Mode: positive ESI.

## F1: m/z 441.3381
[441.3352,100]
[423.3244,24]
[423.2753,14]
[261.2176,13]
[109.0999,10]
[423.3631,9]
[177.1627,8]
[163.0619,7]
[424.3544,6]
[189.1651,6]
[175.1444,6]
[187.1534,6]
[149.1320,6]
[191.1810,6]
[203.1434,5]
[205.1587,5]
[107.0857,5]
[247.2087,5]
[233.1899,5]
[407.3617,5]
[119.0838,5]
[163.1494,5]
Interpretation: By mass alone: 107.0857 C8H11+. No formula scored well. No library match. It comes off at 7.8 min.

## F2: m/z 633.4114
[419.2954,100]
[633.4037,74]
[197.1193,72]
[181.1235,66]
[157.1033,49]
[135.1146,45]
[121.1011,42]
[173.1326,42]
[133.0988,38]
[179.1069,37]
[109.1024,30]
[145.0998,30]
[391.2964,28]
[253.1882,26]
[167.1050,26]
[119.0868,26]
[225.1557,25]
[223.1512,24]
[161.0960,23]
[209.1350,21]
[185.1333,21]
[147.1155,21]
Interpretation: No formula scored well. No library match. It comes off at 7.7 min.

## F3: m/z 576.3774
[479.3939,100] (C26H55O7+ loss of H3NO3S)
[496.4189,72]
[133.0851,28]
[283.1720,18] (C16H27O2S+)
[177.1088,13]
[89.0592,13] (C4H9O2+)
[480.3997,13]
[497.4225,12]
[285.2762,11]
[329.3062,4]
Interpretation: Ion formula probably C26H58NO10S+. It comes off at 7.7 min.
Ranked candidates for C26H54O10S [M+NH4]+: CCCCCCCCCCCCCCOCCOCCOCCOCCOCCOCCOS(=O)(=O)O: 0.52 | not listed: 0.48

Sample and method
Source given for the study: eudicotyledons
Instrument: Maxis II q-TOF
Preparation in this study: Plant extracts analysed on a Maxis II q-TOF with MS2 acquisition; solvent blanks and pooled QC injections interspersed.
Data set: Various plant parts
